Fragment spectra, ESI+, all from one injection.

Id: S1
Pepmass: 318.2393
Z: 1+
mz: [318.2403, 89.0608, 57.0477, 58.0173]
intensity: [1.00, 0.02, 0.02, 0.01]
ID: Composition C18H33NNaO2+; not identified further. This ion alone may not settle the call. Retention time: 11.8 min.

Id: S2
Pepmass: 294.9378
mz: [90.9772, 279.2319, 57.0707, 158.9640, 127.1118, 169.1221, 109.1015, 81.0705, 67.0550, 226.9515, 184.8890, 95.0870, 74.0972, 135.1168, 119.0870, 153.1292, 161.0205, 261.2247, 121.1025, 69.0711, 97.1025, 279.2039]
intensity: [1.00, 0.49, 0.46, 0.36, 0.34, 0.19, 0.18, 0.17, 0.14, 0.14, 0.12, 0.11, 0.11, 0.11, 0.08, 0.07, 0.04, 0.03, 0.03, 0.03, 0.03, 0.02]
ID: Reads as inorganic or metal-containing ion. This scan alone may not settle the call. Estimated probability 0.78. Retention time: 11.8 min.

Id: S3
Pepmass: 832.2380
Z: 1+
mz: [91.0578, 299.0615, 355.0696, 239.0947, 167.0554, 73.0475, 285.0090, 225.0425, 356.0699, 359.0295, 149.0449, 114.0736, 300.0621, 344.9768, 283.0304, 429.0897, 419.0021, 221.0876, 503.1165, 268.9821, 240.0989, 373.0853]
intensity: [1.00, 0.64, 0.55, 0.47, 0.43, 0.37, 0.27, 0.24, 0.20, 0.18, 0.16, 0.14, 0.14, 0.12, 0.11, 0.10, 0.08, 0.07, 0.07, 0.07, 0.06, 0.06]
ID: Reads as siloxane background ion. Estimated probability 0.95. Retention time: 11.8 min.

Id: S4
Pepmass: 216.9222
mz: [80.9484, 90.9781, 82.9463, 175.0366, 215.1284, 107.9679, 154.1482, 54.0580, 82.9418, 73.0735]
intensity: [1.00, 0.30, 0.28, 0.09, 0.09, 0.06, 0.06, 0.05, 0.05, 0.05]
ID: Likely salt cluster ion: C2O2ClF3Na3+. Estimated probability 0.97. Retention time: 11.8 min.

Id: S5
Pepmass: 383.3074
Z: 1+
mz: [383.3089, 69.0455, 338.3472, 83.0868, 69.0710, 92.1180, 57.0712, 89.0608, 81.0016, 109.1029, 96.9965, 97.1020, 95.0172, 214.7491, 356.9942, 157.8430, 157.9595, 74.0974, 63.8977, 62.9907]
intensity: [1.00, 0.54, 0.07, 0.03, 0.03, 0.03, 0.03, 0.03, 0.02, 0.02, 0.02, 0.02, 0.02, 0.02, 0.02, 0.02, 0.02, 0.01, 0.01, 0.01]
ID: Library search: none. Tentative formulas, best first: C25H39N2O+ (48% of fragment height). Fragments with one fitting formula: 83.0868 C6H11+, 69.0710 C5H9+, 69.0455 C3H5N2+, 57.0712 C4H9+. Retention time: 11.9 min.

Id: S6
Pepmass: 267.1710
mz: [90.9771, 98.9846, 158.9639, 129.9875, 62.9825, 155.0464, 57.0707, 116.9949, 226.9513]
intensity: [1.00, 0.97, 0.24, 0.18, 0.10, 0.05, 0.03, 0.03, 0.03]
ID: Composition C12H28O4P+; not identified further. Some main peaks are unassigned, so the spectrum may be mixed. Retention time: 11.8 min.

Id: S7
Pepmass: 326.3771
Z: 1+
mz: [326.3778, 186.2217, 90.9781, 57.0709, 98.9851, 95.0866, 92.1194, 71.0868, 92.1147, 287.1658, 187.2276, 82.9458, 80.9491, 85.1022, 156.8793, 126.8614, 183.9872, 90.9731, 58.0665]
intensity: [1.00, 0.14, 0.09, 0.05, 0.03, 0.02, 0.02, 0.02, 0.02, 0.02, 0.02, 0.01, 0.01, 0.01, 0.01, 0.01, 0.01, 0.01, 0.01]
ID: Tentatively Didecyl-dimethylammonium, CCCCCCCCCC[N+](C)(C)CCCCCCCCCC or a related isomer (C22H48N, [M]+). Retention time: 11.8 min.

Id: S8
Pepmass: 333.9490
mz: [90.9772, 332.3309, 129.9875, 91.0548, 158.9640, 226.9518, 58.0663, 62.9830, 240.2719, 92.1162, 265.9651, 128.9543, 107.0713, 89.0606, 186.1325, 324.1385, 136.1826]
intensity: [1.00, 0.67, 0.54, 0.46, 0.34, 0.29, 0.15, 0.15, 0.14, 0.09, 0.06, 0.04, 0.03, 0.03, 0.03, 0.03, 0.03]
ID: Reads as inorganic or metal-containing ion. Estimated probability 0.80. Retention time: 11.7 min.

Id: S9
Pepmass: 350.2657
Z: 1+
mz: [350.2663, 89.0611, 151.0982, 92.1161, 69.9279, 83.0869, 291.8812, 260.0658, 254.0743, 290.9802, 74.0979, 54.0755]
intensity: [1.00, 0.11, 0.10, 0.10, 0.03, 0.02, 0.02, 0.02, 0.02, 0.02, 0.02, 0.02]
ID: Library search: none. No confident formula. Fragments with one fitting formula: 89.0611 C4H9O2+, 83.0869 C6H11+, 74.0979 C4H12N+. Often a marker: 89.0611 (polyethylene glycol unit); isomers are possible. Retention time: 11.8 min.

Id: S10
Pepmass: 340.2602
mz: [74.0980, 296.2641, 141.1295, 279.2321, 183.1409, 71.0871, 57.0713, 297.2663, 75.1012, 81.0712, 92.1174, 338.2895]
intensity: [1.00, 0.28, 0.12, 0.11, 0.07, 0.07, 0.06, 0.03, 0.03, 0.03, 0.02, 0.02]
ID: Best ion formula, uncertain: C18H34N3O3+. This spectrum alone may not be enough to confirm it. Estimated probability 0.56. Retention time: 11.9 min.
Assigned peaks: m/z 57.0713 C4H9+; m/z 71.0871 C5H11+; m/z 74.0980 C4H12N+; m/z 141.1295 C9H17O+
Candidates for C18H33N3O3 [M+H]+, with the chance of each: O=C1CCCCCNC(=O)CCCCCNC(=O)CCCCCN1 0.12; O=C1CCCCCNC(=O)CCCCC(=O)NCCCCCCN1 (in silico) 0.07; none of these 0.81

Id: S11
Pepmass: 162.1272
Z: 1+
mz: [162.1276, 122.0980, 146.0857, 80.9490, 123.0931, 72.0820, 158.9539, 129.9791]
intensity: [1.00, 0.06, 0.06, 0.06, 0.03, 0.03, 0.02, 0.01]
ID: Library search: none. No confident formula. Fragments with one fitting formula: 72.0820 C4H10N+. Retention time: 11.9 min.

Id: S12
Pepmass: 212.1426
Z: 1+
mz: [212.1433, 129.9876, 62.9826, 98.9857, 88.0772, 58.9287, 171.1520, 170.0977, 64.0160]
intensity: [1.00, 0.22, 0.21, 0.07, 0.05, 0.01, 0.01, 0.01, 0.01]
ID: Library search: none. No confident formula. Fragments with one fitting formula: 170.0977 C12H12N+, 88.0772 C4H10NO+. Retention time: 11.8 min.

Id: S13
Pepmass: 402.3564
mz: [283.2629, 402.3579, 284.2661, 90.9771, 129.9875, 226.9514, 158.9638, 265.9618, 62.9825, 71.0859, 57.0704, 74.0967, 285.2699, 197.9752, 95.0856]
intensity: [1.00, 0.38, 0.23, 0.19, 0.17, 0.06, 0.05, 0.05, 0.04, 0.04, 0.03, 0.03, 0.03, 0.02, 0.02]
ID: Best ion formula, uncertain: C23H48NO4+. Estimated probability 0.60. Retention time: 11.8 min.
Assigned peaks: m/z 283.2629 C18H35O2+; m/z 402.3579 precursor
Candidates, with the chance of each: 2-hexadecanoyloxyethyl-bis(2-hydroxyethyl)-methylazanium, CCCCCCCCCCCCCCCC(=O)OCC[N+](C)(CCO)CCO as [M]+ 0.37; 2-(2-prop-2-enoxyethoxy)ethyl hexadecanoate, C=CCOCCOCCOC(=O)CCCCCCCCCCCCCCC as [M+NH4]+ 0.04; none of these 0.59

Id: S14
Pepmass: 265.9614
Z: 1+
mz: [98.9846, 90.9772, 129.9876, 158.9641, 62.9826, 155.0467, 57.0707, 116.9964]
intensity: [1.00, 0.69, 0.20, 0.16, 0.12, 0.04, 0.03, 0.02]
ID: Reads as inorganic or metal-containing ion. Estimated probability 0.80. Retention time: 11.8 min.

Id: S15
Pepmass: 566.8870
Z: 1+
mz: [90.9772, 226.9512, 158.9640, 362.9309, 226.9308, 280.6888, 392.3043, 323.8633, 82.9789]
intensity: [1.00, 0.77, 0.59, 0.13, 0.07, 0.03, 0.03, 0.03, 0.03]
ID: Reads as inorganic or metal-containing ion. Estimated probability 0.80. Retention time: 11.8 min.

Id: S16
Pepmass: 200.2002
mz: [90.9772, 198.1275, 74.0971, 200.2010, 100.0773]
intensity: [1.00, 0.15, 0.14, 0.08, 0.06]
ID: Best ion formula, uncertain: C12H26NO+. This ion alone may not settle the call. Some main peaks are unassigned, so the spectrum may be mixed. Retention time: 11.8 min.

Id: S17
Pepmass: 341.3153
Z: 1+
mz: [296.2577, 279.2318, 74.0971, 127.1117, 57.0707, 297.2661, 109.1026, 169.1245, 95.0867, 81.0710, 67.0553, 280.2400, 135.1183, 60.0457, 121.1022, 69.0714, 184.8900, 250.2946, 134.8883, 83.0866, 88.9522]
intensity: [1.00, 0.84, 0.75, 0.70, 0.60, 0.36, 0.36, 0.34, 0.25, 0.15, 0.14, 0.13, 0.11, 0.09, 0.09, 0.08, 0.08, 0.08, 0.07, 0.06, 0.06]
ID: Best ion formula, uncertain: C20H41N2O2+. Estimated probability 0.69. Retention time: 11.8 min.
Assigned peaks: m/z 57.0707 C4H9+; m/z 60.0457 C2H6NO+; m/z 67.0553 C5H7+; m/z 69.0714 C5H9+; m/z 74.0971 C4H12N+; m/z 81.0710 C6H9+; m/z 83.0866 C6H11+; m/z 95.0867 C7H11+; m/z 109.1026 C8H13+; m/z 121.1022 C9H13+; m/z 127.1117 C8H15O+; m/z 135.1183 C10H15+; m/z 169.1245 C10H17O2+; m/z 296.2577 C18H34NO2+ (C2H7N lost)

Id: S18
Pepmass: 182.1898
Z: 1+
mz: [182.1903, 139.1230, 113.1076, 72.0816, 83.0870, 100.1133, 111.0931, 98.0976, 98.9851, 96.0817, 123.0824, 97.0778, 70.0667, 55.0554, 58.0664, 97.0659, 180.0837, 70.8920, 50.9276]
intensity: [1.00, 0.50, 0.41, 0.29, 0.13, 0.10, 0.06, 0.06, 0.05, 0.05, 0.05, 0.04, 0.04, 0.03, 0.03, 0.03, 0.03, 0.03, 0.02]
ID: Composition C12H24N+; not identified further. Retention time: 11.8 min.

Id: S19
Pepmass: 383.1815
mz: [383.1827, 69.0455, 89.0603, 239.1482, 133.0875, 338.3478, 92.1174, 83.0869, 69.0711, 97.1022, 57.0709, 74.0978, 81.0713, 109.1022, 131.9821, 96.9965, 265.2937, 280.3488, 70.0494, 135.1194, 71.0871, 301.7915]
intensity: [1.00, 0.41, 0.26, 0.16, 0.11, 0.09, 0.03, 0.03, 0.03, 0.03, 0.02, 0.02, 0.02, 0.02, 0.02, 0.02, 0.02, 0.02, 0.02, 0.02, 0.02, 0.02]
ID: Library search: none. Tentative formulas, best first: C18H27N2O7+ (74% of fragment height). Fragments with one fitting formula: 97.1022 C7H13+, 89.0603 C4H9O2+, 83.0869 C6H11+, 81.0713 C6H9+, 74.0978 C4H12N+, 69.0711 C5H9+, 69.0455 C3H5N2+, 57.0709 C4H9+. Often a marker: 89.0603 (polyethylene glycol unit); isomers are possible. Retention time: 11.8 min.

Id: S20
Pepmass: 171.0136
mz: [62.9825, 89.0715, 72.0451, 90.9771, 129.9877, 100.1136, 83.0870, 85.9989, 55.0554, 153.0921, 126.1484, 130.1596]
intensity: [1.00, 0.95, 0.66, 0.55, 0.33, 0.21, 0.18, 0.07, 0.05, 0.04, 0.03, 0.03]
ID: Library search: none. No confident formula. Retention time: 11.9 min.

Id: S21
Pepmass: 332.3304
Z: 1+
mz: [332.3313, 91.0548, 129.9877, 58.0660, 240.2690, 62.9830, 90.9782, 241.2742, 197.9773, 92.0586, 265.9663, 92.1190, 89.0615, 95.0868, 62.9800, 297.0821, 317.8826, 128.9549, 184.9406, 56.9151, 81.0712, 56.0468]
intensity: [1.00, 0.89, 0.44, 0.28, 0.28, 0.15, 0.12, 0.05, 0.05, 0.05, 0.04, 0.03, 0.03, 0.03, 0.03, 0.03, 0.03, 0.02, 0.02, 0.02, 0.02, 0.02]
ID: Likely Benzyl-dimethyl-tetradecylammonium, CCCCCCCCCCCCCC[N+](C)(C)Cc1ccccc1 or a close isomer (C23H42N, [M]+). Estimated probability 0.86. Retention time: 11.7 min.
Assigned peaks: m/z 58.0660 C3H8N+; m/z 91.0548 C7H7+; m/z 240.2690 C16H34N+ (C7H8 lost); m/z 332.3313 precursor
Candidates for C23H42N [M]+, with the chance of each: Benzyl-dimethyl-tetradecylammonium, CCCCCCCCCCCCCC[N+](C)(C)Cc1ccccc1 0.86; none of these 0.14

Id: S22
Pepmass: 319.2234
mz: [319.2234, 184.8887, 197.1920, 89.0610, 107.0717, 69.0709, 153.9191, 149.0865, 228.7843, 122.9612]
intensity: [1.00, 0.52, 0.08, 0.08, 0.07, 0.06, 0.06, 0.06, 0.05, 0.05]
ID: Composition C18H32NaO3+; not identified further. This ion alone may not settle the call. Retention time: 11.7 min.

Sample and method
Source given for the study: Law enforcement seizures, Powder
Preparation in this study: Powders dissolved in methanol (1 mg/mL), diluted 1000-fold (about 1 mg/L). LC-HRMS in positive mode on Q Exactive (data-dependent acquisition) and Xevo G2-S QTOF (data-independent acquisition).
Extract: methanol
Material: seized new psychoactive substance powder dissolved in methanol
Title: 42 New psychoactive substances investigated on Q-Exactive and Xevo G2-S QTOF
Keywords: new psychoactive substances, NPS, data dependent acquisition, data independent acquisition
